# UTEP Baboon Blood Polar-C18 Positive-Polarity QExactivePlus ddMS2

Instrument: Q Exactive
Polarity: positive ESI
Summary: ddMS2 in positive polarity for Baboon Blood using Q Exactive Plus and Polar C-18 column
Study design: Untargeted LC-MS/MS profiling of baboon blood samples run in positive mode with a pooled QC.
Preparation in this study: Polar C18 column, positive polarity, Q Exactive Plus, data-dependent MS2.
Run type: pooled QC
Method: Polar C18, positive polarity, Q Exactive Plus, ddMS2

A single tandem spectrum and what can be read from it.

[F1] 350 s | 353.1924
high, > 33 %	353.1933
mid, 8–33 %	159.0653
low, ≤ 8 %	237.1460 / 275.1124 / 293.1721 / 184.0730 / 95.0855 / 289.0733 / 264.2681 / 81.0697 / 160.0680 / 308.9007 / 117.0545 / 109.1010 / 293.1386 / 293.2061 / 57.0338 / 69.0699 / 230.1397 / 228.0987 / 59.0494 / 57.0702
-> Tentative composition C17H30NaO6+. Another ion of the same compound would help confirm this.
Annotated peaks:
353.1933 = C17H30NaO6+ (precursor)
293.1721 = C15H26NaO4+ loss of C2H4O2
237.1460 = C12H22NaO3+ loss of C5H8O3
184.0730 = C9H12O4+•
159.0653 = C7H11O4+ loss of C10H19NaO2
117.0545 = C5H9O3+
109.1010 = C8H13+
95.0855 = C7H11+
81.0697 = C6H9+
69.0699 = C5H9+
59.0494 = C3H7O+
57.0702 = C4H9+
57.0338 = C3H5O+
